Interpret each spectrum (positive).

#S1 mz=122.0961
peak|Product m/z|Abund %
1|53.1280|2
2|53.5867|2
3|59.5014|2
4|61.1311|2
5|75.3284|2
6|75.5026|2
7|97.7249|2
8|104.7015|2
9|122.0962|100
Ion formula probably C8H12N+. A better scan would help confirm this. Eluted at 13.8 min.

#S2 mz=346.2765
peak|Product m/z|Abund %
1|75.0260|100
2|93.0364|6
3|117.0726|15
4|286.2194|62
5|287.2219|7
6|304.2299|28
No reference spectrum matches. Tentative formulas, best first: C19H40NO2S+ 0.12. Neutral losses: C3H6 to 304.2299. Eluted at 13.8 min.

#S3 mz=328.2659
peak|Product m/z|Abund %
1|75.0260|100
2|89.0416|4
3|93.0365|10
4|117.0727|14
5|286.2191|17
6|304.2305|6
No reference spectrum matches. Tentative formulas, best first: C19H38NOS+ 0.31. Neutral losses: C3H6 to 286.2191. Eluted at 13.7 min.

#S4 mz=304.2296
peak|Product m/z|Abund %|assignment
1|75.0259|20|C3H7S+
2|133.8476|5|
3|272.1363|4|
4|286.2192|100|C16H32NOS+ (H2O lost)
5|287.2218|7|
6|304.2297|35|precursor
Ion formula probably C16H34NO2S+. A better scan would help confirm this. Confidence 0.72. Eluted at 13.9 min.
Chance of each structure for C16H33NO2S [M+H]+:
- 4-[[methyl(9-sulfanylnonyl)amino]methyl]oxan-4-ol, CN(CCCCCCCCCS)CC1(O)CCOCC1: 0.23
- something else: 0.77

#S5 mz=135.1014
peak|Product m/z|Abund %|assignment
1|73.0647|100|C4H9O+ (piece *CCOCC)
2|89.0596|23|C4H9O2+ (C2H6O lost)
[M+H]+ of C6H14O3, probably 2-(2-Ethoxyethoxy)ethanol, CCOCCOCCO. Confidence 0.80. Eluted at 13.9 min.
Chance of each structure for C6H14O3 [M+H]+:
- 2-(2-Ethoxyethoxy)ethanol, CCOCCOCCO: 0.80
- something else: 0.20

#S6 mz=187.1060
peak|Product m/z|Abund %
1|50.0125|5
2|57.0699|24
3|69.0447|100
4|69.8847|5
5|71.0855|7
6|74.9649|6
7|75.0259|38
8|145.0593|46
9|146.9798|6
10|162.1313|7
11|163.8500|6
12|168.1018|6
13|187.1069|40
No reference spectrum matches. No formula scored well. Neutral losses: C3H6 to 145.0593. Fragments with one fitting formula: 71.0855 C5H11+, 69.0447 C3H5N2+, 57.0699 C4H9+. Eluted at 13.9 min.

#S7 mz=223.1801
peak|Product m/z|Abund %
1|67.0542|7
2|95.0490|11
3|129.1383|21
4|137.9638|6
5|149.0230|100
Ion formula probably C13H23N2O+. The call may need more than this one scan. Much of the strong signal is not assigned to this ion. Eluted at 13.8 min.

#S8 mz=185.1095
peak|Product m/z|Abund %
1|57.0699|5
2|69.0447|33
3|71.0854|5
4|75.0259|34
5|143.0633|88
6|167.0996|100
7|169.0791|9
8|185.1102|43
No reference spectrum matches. No formula scored well. Neutral losses: H2O to 167.0996, C3H6 to 143.0633. Fragments with one fitting formula: 69.0447 C3H5N2+, 57.0699 C4H9+. Eluted at 14.0 min.

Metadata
Listed for the study as a whole: Aspergillaceae sp., Meruliaceae sp.
Instrument: Q Exactive Plus
Preparation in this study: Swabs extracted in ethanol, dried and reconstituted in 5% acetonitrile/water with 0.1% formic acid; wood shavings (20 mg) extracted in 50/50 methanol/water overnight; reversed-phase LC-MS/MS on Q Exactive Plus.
Run details: material: surface swab of wetted wood coupon (microbial growth); method: reverse phase LC-MS/MS, Q Exactive Plus; extract: ethanol swab extract
Dataset: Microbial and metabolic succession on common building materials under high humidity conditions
